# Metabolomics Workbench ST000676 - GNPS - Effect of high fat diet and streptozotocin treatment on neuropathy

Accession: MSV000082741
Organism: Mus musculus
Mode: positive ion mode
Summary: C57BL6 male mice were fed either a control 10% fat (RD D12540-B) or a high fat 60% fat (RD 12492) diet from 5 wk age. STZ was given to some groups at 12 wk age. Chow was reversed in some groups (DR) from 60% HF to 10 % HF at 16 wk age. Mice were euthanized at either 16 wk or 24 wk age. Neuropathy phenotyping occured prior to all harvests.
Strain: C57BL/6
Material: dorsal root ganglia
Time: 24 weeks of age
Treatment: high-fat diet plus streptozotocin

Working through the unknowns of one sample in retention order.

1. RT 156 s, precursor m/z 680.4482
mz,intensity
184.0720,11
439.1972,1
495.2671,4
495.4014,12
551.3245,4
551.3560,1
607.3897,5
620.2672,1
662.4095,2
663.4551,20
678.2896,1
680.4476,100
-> Ion formula probably C34H67NO10P+. This scan alone may not settle the call.

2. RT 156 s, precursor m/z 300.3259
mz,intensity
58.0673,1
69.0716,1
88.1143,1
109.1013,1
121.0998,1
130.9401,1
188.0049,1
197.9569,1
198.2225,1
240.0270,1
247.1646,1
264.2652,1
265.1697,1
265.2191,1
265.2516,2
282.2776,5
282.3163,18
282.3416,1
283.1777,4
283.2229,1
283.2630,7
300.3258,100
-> Ion C19H42NO+, likely [M+H]+ of C19H41NO; structure open.
Possible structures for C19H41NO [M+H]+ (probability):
18-(methylamino)octadecan-7-ol, CCCCCCC(O)CCCCCCCCCCCNC: 0.12
1-aminononadecan-2-ol, CCCCCCCCCCCCCCCCCC(O)CN: 0.03
other: 0.85
Peak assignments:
300.3258: precursor
282.3163: C19H40N+ (H2O lost)
198.2225: C13H28N+
109.1013: C8H13+

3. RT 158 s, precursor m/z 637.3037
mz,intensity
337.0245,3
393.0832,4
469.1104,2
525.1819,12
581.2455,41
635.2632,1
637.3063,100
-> Ion formula probably C33H51O8P2+. Another ion of the same compound would help confirm this.
Peak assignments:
637.3063: precursor
581.2455: C29H43O8P2+ (C4H8 lost)
525.1819: C25H35O8P2+

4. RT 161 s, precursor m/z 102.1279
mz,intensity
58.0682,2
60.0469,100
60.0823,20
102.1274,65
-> Ion formula probably C6H16N+.

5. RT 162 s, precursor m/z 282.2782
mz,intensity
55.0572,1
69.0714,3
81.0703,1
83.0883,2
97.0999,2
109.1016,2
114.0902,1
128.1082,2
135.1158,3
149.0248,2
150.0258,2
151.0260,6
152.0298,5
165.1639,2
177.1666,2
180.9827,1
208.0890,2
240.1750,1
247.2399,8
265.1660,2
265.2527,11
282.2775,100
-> Ion formula probably C18H36NO+.

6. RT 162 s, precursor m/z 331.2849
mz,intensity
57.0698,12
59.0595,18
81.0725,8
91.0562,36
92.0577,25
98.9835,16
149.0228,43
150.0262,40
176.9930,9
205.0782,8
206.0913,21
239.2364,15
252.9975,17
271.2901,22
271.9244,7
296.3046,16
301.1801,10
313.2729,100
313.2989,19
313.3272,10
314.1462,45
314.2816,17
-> Tentatively the lipid MG 16:0 (C19H38O4, [M+H]+).

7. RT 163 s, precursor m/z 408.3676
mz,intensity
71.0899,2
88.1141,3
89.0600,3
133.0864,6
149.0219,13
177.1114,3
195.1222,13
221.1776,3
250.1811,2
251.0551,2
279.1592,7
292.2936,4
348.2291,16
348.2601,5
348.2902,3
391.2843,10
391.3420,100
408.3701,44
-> Ion C22H50NO5+, likely [M+NH4]+ of C22H46O5; structure open. Likely class: Organooxygen compounds. This scan alone may not settle the call.
Possible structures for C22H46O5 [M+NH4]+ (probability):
2-[2-[2-(2-tetradecoxyethoxy)ethoxy]ethoxy]ethanol, CCCCCCCCCCCCCCOCCOCCOCCOCCO: 0.41
other: 0.59
Peak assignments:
408.3701: precursor
391.3420: C22H47O5+ (NH3 lost)
195.1222: C8H19O5+

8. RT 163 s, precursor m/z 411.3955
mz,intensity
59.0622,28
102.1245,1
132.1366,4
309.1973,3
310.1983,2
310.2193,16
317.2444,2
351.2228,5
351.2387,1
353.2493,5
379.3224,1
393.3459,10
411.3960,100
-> Composition C25H51N2O2+; not identified further. Another ion of the same compound would help confirm this.

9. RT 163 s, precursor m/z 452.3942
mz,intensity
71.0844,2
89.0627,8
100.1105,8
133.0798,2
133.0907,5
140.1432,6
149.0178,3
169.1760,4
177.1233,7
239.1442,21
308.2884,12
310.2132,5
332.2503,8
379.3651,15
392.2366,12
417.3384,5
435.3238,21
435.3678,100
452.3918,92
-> Tentatively CCCCCCCCCCCCCCOCCOCCOCCOCCOCCO or a related isomer (C24H50O6, [M+NH4]+). This scan alone may not settle the call.
Possible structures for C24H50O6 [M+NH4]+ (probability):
CCCCCCCCCCCCCCOCCOCCOCCOCCOCCO: 0.56
other: 0.44
Peak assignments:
452.3918: precursor
435.3678: C24H51O6+ (NH3 lost)

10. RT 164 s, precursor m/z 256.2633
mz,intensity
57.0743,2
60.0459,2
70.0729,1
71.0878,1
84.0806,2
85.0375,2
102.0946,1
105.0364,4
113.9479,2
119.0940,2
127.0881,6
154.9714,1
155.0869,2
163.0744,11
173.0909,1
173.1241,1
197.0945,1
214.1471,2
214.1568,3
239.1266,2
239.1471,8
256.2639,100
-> Ion formula probably C16H34NO+.

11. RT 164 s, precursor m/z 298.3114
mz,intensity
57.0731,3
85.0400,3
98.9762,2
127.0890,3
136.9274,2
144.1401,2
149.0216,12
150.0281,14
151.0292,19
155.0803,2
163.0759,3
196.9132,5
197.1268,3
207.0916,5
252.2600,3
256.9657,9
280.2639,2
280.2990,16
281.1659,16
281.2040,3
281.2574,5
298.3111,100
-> Ion formula probably C19H40NO+.

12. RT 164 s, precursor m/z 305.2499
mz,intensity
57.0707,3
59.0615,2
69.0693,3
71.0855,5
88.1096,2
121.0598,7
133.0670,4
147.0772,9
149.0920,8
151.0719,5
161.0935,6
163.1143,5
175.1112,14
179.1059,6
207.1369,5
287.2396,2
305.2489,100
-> Ion formula probably C20H33O2+. This scan alone may not settle the call.

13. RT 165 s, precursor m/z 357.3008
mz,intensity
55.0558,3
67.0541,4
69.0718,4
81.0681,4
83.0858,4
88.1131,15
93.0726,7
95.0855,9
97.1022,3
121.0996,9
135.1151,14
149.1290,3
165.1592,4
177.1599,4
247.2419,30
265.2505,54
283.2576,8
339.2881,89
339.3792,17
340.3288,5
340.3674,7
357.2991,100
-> Ion C21H41O4+, likely [M+H]+ of C21H40O4; structure open. Likely class: Glycerolipids. This scan alone may not settle the call.
Peak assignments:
357.2991: precursor
339.2881: C21H39O3+ (H2O lost)
247.2419: C18H31+
95.0855: C7H11+
83.0858: C6H11+
67.0541: C5H7+

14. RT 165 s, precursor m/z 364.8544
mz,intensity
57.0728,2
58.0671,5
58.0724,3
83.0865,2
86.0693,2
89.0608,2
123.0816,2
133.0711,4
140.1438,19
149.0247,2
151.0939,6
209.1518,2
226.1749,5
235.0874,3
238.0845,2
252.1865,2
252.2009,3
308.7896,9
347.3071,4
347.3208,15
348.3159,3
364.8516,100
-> Mass differences fit C4H8 to 308.7896. Low-mass fragments fit 140.1438 C9H18N+.

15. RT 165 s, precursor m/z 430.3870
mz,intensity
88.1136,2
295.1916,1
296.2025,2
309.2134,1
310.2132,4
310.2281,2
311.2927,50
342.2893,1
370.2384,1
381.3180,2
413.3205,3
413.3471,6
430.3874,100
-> Ion formula probably C25H52NO4+. This scan alone may not settle the call.
Peak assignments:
430.3874: precursor
311.2927: C20H39O2+
